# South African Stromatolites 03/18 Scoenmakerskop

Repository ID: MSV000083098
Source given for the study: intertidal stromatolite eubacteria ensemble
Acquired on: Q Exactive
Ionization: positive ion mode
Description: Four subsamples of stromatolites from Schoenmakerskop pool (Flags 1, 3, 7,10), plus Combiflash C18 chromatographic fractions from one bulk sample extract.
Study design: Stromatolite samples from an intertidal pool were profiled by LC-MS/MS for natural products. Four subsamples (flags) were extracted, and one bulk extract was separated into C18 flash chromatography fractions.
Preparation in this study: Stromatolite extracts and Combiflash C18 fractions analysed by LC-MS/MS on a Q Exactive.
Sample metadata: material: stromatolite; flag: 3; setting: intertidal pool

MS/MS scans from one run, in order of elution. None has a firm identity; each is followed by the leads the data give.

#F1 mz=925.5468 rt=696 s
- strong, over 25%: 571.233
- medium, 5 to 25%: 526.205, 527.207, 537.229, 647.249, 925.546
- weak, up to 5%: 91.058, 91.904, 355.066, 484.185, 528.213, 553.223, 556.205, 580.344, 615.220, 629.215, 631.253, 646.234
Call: Likely formula C55H74N4O7 ([M+Na]+, ion C55H74N4NaO7+). Likely class: Tetrapyrroles and derivatives. This ion alone may not settle the call. Confidence 0.87.

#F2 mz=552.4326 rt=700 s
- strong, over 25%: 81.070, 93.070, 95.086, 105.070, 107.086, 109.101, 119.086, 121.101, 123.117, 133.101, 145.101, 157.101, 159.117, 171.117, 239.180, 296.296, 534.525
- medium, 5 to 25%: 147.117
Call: By mass alone: 171.117 C13H15+, 159.117 C12H15+, 157.101 C12H13+, 147.117 C11H15+, 145.101 C11H13+, 133.101 C10H13+, 123.117 C9H15+, 121.101 C9H13+, 119.086 C9H11+, 109.101 C8H13+, 107.086 C8H11+, 105.070 C8H9+, 95.086 C7H11+, 93.070 C7H9+, 81.070 C6H9+. No formula scored well. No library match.

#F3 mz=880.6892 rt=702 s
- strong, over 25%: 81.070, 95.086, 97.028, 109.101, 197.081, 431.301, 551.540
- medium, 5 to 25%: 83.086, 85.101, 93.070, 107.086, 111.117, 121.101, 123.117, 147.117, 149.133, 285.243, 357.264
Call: By mass alone: 149.133 C11H17+, 147.117 C11H15+, 123.117 C9H15+, 121.101 C9H13+, 111.117 C8H15+, 109.101 C8H13+, 107.086 C8H11+, 95.086 C7H11+, 93.070 C7H9+, 85.101 C6H13+, 83.086 C6H11+, 81.070 C6H9+. No formula scored well. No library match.

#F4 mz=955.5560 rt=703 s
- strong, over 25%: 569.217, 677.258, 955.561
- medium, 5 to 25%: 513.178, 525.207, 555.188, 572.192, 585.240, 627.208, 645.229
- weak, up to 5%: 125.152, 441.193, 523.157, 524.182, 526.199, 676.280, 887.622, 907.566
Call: Tentative composition C56H76N4NaO8+. This ion alone may not settle the call. Confidence 0.68.
Peak assignments: 585.240 C37H33N2O5+; 627.208 C36H32N2NaO7+; 955.561 C56H76N4NaO8+ precursor

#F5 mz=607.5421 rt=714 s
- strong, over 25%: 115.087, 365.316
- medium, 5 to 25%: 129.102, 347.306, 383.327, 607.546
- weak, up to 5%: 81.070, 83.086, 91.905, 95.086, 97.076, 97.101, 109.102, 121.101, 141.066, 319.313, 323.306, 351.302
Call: Likely formula C37H72N2O5 ([M+H-H2O]+, ion C37H71N2O4+). Likely class: Carboxylic acids and derivatives. Confidence 0.90.
Possible structures for C37H72N2O5 [M+H-H2O]+ (probability): Ornithine-containing lipid, CC(C)CCCCCCCCCCCC(=O)OC(CCCCCCCCCCCC(C)C)CC(=O)NC(CCCN)C(=O)O, p=13%; other, p=87%
Peak assignments: 115.087 C5H11N2O+; 129.102 C6H13N2O+; 141.066 C6H9N2O2+; 347.306 C22H39N2O+; 365.316 C22H41N2O2+; 383.327 C22H43N2O3+; 607.546 C37H71N2O4+ precursor

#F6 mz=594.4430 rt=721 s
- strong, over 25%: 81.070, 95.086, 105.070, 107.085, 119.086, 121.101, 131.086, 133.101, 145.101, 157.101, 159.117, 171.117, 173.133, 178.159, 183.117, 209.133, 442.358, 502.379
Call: By mass alone: 173.133 C13H17+, 171.117 C13H15+, 159.117 C12H15+, 157.101 C12H13+, 145.101 C11H13+, 133.101 C10H13+, 131.086 C10H11+, 121.101 C9H13+, 119.086 C9H11+, 107.085 C8H11+, 105.070 C8H9+, 95.086 C7H11+, 81.070 C6H9+. No formula scored well. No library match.

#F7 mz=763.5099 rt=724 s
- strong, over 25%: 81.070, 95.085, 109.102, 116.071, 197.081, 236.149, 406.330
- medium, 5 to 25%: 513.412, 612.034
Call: By mass alone: 116.071 C5H10NO2+, 109.102 C8H13+, 95.085 C7H11+, 81.070 C6H9+. No formula scored well. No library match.

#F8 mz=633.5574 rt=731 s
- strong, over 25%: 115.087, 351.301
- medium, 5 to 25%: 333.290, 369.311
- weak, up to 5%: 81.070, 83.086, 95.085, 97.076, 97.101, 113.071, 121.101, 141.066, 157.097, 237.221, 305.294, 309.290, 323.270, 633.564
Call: Likely formula C39H72N2O4 ([M+H]+, ion C39H73N2O4+). Likely class: Carboxylic acids and derivatives. Confidence 0.89.
Possible structures for C39H72N2O4 [M+H]+ (probability): CCCCCCCCC=CCCCCCCCC(=O)OC(CCCCCCCCCCCCC)CC(=O)NC1CCCNC1=O (in silico), p=21%; other, p=79%
Peak assignments: 115.087 C5H11N2O+; 141.066 C6H9N2O2+; 237.221 C16H29O+; 333.290 C21H37N2O+; 351.301 C21H39N2O2+; 369.311 C21H41N2O3+; 633.564 C39H73N2O4+ precursor

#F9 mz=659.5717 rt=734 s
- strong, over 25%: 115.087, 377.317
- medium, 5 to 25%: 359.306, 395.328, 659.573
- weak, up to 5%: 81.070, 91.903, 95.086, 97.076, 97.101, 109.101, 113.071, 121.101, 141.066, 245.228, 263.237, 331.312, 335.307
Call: Tentative composition C41H75N2O4+. This ion alone may not settle the call. Confidence 0.53.
Peak assignments: 115.087 C5H11N2O+; 359.306 C23H39N2O+; 377.317 C23H41N2O2+; 395.328 C23H43N2O3+; 659.573 C41H75N2O4+ precursor

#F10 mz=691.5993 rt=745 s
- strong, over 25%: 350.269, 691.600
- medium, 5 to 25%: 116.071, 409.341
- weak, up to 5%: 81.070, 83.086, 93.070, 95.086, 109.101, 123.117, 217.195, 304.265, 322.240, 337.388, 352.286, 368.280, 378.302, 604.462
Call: By mass alone: 116.071 C5H10NO2+, 109.101 C8H13+, 95.086 C7H11+, 81.070 C6H9+. Ranked ion formulas (unconfirmed): C42H79N2O5+, score 0.38. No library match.

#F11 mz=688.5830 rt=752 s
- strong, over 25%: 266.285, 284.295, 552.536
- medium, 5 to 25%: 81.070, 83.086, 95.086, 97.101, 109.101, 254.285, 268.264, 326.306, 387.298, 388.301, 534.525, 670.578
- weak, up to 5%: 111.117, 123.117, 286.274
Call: Likely formula C43H77NO5 ([M+H]+, ion C43H78NO5+). Confidence 0.82.
Peak assignments: 81.070 C6H9+; 83.086 C6H11+; 95.086 C7H11+; 97.101 C7H13+; 109.101 C8H13+; 254.285 C17H36N+; 266.285 C18H36N+; 268.264 C17H34NO+; 284.295 C18H38NO+; 286.274 C17H36NO2+; 326.306 C20H40NO2+; 534.525 C35H68NO2+ (loss of C8H10O3); 552.536 C35H70NO3+ (loss of C8H8O2); 670.578 C43H76NO4+ (loss of H2O)

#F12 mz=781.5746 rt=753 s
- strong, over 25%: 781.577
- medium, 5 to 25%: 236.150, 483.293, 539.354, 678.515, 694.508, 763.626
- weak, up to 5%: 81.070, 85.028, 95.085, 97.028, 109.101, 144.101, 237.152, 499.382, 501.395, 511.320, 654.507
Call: By mass alone: 109.101 C8H13+, 95.085 C7H11+, 85.028 C4H5O2+, 81.070 C6H9+. No formula scored well. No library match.

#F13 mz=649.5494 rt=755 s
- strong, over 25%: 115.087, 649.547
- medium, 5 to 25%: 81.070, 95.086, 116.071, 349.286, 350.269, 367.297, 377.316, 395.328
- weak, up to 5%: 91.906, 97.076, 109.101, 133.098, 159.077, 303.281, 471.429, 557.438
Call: Likely formula C39H72N2O5 ([M+H]+, ion C39H73N2O5+). Likely class: Fatty Acyls. Confidence 0.98.
Possible structures for C39H72N2O5 [M+H]+ (probability): CCCCCCC=CCCCCCCCC(=O)OC(C=CCCCCCCCC)CCCCCCC(=O)NC(CCCN)C(=O)O, p=30%; CCCCCCC=CC(CCCCCCC(=O)NC(CCCN)C(=O)O)OC(=O)CCCCCCCC=CCCCCCCCC, p=6%; other, p=64%
Peak assignments: 81.070 C6H9+; 95.086 C7H11+; 109.101 C8H13+; 115.087 C5H11N2O+; 116.071 C5H10NO2+; 349.286 C21H37N2O2+; 350.269 C21H36NO3+; 367.297 C21H39N2O3+; 377.316 C23H41N2O2+; 395.328 C23H43N2O3+; 649.547 C39H73N2O5+ precursor

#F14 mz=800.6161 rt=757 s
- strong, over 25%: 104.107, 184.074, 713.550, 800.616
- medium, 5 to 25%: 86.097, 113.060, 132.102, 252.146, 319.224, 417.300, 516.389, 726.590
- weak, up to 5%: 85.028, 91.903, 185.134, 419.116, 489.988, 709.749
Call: By mass alone: 132.102 C6H14NO2+, 113.060 C6H9O2+, 104.107 C5H14NO+, 86.097 C5H12N+. No formula scored well. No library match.

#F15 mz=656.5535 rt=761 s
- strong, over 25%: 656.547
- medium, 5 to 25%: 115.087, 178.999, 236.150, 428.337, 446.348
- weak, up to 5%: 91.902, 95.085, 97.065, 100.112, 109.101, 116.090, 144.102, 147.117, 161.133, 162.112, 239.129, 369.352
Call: By mass alone: 161.133 C12H17+, 147.117 C11H15+, 144.102 C7H14NO2+, 115.087 C5H11N2O+, 109.101 C8H13+, 100.112 C6H14N+, 95.085 C7H11+. No formula scored well. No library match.

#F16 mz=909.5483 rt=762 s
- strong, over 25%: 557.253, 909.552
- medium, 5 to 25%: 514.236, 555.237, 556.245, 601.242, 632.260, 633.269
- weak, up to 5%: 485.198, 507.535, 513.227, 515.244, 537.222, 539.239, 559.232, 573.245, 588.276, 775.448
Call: Tentative composition C55H74N4NaO6+. This scan alone may not settle the call. Confidence 0.70.

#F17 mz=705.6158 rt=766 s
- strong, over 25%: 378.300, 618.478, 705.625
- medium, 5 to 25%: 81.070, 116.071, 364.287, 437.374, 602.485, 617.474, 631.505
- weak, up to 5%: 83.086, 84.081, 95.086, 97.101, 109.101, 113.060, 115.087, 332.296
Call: By mass alone: 116.071 C5H10NO2+, 115.087 C5H11N2O+, 109.101 C8H13+, 97.101 C7H13+, 95.086 C7H11+, 84.081 C5H10N+, 83.086 C6H11+, 81.070 C6H9+. No formula scored well. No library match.

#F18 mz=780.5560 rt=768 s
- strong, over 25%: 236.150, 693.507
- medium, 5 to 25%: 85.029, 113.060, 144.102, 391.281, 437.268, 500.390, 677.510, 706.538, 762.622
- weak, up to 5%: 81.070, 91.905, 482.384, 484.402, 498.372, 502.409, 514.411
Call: By mass alone: 113.060 C6H9O2+, 85.029 C4H5O2+. No formula scored well. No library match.

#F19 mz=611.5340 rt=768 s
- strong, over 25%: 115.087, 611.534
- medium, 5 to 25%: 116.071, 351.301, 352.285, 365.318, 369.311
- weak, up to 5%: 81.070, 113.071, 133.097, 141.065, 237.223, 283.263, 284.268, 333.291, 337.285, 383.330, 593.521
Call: [M+H]+ of C36H70N2O5; a weak lead is 5-amino-2-(7-octadecanoyloxytridecanoylamino)pentanoic acid, CCCCCCCCCCCCCCCCCC(=O)OC(CCCCCC)CCCCCC(=O)NC(CCCN)C(=O)O or something close to it. Likely class: Carboxylic acids and derivatives. Confidence 0.52.
Peak assignments: 115.087 C5H11N2O+; 116.071 C5H10NO2+; 333.291 C21H37N2O+; 337.285 C20H37N2O2+; 351.301 C21H39N2O2+; 352.285 C21H38NO3+; 365.318 C22H41N2O2+; 369.311 C21H41N2O3+; 611.534 C36H71N2O5+ precursor

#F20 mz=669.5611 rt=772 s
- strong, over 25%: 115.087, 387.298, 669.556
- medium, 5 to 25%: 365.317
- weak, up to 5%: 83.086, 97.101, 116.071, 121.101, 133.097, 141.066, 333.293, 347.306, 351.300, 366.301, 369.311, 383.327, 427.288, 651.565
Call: By mass alone: 116.071 C5H10NO2+, 115.087 C5H11N2O+. No formula scored well. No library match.

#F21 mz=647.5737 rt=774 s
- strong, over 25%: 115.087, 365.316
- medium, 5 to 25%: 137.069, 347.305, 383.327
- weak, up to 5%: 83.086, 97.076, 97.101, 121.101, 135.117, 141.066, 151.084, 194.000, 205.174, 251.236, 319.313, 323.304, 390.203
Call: Tentative composition C40H75N2O4+. Confidence 0.58.
Peak assignments: 115.087 C5H11N2O+; 347.305 C22H39N2O+; 365.316 C22H41N2O2+; 383.327 C22H43N2O3+

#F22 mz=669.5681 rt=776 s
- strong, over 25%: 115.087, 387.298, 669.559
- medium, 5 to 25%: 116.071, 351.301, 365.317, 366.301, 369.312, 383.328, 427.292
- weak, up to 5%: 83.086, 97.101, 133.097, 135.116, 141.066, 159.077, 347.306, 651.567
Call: By mass alone: 116.071 C5H10NO2+, 115.087 C5H11N2O+. No formula scored well. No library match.

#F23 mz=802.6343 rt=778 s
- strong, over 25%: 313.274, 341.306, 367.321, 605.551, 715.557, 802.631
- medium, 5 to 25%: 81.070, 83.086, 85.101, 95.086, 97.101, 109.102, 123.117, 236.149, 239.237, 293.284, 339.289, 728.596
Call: By mass alone: 123.117 C9H15+, 109.102 C8H13+, 97.101 C7H13+, 95.086 C7H11+, 85.101 C6H13+, 83.086 C6H11+, 81.070 C6H9+. No formula scored well. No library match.

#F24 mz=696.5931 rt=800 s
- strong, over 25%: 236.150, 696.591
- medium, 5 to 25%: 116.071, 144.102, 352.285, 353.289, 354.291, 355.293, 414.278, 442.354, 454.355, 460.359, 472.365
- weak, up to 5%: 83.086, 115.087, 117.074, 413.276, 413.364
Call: By mass alone: 116.071 C5H10NO2+, 115.087 C5H11N2O+, 83.086 C6H11+. No formula scored well. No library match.

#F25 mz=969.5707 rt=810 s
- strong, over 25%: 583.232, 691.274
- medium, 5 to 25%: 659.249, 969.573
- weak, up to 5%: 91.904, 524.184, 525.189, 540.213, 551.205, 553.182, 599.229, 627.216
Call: Tentative composition C57H78N4NaO8+. This ion alone may not settle the call. Confidence 0.62.
Peak assignments: 659.249 C36H36N4NaO7+; 969.573 C57H78N4NaO8+ precursor
